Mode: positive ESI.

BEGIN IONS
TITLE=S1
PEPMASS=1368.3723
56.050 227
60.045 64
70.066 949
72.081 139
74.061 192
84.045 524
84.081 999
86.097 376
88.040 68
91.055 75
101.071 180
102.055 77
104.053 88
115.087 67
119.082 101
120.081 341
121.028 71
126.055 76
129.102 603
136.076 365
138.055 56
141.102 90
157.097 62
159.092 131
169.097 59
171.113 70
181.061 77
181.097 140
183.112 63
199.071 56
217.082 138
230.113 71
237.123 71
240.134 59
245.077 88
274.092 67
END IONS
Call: By mass alone: 141.102 C7H13N2O+, 136.076 C8H10NO+, 129.102 C6H13N2O+, 126.055 C6H8NO2+, 120.081 C8H10N+, 119.082 C4H11N2O2+, 115.087 C5H11N2O+, 102.055 C4H8NO2+, 101.071 C4H9N2O+, 91.055 C7H7+, 88.040 C3H6NO2+, 86.097 C5H12N+, 84.081 C5H10N+, 84.045 C4H6NO+, 74.061 C3H8NO+, 72.081 C4H10N+, 70.066 C4H8N+, 60.045 C2H6NO+. Commonly read as 136.076 (tyrosine immonium), 120.081 (phenylalanine immonium), 86.097 (leucine or isoleucine immonium), though other structures fit. RT = 399 s

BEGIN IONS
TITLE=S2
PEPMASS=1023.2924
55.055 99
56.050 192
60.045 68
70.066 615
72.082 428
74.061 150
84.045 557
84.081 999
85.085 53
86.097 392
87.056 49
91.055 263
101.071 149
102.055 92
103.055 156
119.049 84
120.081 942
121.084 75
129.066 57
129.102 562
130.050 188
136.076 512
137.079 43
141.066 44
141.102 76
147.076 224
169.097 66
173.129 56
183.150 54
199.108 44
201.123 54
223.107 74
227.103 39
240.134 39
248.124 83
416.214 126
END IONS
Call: By mass alone: 147.076 C5H11N2O3+, 136.076 C8H10NO+, 130.050 C5H8NO3+, 129.102 C6H13N2O+, 129.066 C5H9N2O2+, 120.081 C8H10N+, 103.055 C8H7+, 102.055 C4H8NO2+, 101.071 C4H9N2O+, 91.055 C7H7+, 86.097 C5H12N+, 84.081 C5H10N+, 84.045 C4H6NO+, 74.061 C3H8NO+, 72.082 C4H10N+, 70.066 C4H8N+. Commonly read as 136.076 (tyrosine immonium), 120.081 (phenylalanine immonium), 91.055 (benzyl or tropylium), though other structures fit. RT = 475 s

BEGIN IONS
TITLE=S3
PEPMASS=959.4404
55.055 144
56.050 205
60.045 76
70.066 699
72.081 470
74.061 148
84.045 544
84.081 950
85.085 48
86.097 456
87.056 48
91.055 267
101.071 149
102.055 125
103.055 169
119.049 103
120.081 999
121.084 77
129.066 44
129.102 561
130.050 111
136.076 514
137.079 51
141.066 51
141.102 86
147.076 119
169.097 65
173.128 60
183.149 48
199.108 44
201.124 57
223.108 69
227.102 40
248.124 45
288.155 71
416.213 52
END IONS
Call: By mass alone: 141.102 C7H13N2O+, 136.076 C8H10NO+, 130.050 C5H8NO3+, 129.102 C6H13N2O+, 120.081 C8H10N+, 103.055 C8H7+, 102.055 C4H8NO2+, 101.071 C4H9N2O+, 91.055 C7H7+, 86.097 C5H12N+, 84.081 C5H10N+, 84.045 C4H6NO+, 74.061 C3H8NO+, 72.081 C4H10N+, 70.066 C4H8N+. Commonly read as 136.076 (tyrosine immonium), 120.081 (phenylalanine immonium), 91.055 (benzyl or tropylium), though other structures fit. RT = 476 s

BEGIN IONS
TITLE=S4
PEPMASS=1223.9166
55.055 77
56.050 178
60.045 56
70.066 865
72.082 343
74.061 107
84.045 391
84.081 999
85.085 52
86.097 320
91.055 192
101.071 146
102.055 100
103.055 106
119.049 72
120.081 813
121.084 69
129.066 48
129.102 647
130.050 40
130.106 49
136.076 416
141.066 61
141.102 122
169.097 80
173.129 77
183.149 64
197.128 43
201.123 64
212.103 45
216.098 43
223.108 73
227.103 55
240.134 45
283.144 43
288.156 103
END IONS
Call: By mass alone: 141.102 C7H13N2O+, 136.076 C8H10NO+, 129.102 C6H13N2O+, 120.081 C8H10N+, 103.055 C8H7+, 102.055 C4H8NO2+, 101.071 C4H9N2O+, 91.055 C7H7+, 86.097 C5H12N+, 84.081 C5H10N+, 84.045 C4H6NO+, 74.061 C3H8NO+, 72.082 C4H10N+, 70.066 C4H8N+. Commonly read as 136.076 (tyrosine immonium), 120.081 (phenylalanine immonium), 91.055 (benzyl or tropylium), though other structures fit. RT = 477 s

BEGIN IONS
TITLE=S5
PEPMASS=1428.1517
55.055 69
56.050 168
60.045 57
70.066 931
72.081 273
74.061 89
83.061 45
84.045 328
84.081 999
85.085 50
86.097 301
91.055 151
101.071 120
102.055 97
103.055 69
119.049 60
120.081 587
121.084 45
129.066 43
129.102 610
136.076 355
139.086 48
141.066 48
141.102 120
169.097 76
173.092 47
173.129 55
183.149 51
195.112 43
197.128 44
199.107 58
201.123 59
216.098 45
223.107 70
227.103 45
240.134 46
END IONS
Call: By mass alone: 136.076 C8H10NO+, 129.102 C6H13N2O+, 120.081 C8H10N+, 103.055 C8H7+, 102.055 C4H8NO2+, 101.071 C4H9N2O+, 91.055 C7H7+, 86.097 C5H12N+, 84.081 C5H10N+, 84.045 C4H6NO+, 74.061 C3H8NO+, 72.081 C4H10N+, 70.066 C4H8N+, 60.045 C2H6NO+. Commonly read as 136.076 (tyrosine immonium), 120.081 (phenylalanine immonium), 91.055 (benzyl or tropylium), though other structures fit. RT = 478 s

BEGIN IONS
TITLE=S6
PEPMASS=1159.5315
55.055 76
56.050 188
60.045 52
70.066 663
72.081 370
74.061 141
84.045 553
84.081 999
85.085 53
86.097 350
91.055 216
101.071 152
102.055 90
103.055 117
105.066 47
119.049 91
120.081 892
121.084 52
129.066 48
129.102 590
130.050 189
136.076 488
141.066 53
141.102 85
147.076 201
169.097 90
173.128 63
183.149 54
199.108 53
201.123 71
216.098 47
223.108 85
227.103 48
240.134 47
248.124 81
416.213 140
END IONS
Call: By mass alone: 141.102 C7H13N2O+, 136.076 C8H10NO+, 130.050 C5H8NO3+, 129.102 C6H13N2O+, 120.081 C8H10N+, 103.055 C8H7+, 102.055 C4H8NO2+, 101.071 C4H9N2O+, 91.055 C7H7+, 86.097 C5H12N+, 84.081 C5H10N+, 84.045 C4H6NO+, 74.061 C3H8NO+, 72.081 C4H10N+, 70.066 C4H8N+, 60.045 C2H6NO+. Commonly read as 136.076 (tyrosine immonium), 120.081 (phenylalanine immonium), 91.055 (benzyl or tropylium), though other structures fit. RT = 485 s

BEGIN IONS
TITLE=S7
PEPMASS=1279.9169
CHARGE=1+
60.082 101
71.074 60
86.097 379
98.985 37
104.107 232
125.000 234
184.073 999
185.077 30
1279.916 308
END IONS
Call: By mass alone: 104.107 C5H14NO+, 86.097 C5H12N+. Commonly read as 104.107 (choline), though other structures fit. RT = 616 s

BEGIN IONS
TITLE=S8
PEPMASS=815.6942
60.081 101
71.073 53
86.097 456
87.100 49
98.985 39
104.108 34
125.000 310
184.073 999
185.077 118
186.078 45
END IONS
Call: Likely the lipid SM 42:2;O2 (C47H93N2O6P, [M+H]+). The selected precursor is its M+2 isotope peak. RT = 897 s

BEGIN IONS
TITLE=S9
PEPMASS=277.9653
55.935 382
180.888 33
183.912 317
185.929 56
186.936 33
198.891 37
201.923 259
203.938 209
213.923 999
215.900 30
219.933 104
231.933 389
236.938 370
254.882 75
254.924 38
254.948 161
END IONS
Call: Likely inorganic or metal-containing ion. RT = 961 s

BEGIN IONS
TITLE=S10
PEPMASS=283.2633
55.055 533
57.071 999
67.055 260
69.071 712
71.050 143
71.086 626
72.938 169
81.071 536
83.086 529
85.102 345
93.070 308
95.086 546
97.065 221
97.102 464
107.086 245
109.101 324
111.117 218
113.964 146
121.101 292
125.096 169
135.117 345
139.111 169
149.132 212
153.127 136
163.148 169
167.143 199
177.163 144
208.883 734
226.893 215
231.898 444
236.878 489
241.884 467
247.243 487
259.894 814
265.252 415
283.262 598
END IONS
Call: Mass differences fit 2 H2O to 247.243. By mass alone: 167.143 C11H19O+, 111.117 C8H15+, 109.101 C8H13+, 97.102 C7H13+, 97.065 C6H9O+, 95.086 C7H11+, 85.102 C6H13+, 83.086 C6H11+, 81.071 C6H9+, 71.050 C4H7O+, 69.071 C5H9+, 67.055 C5H7+. RT = 992 s

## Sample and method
Source: Homo sapiens
Study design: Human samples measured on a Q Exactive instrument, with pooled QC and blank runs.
Run details: method: Q Exactive
Data set: data grenoble-08-06-2020-blabla
MassIVE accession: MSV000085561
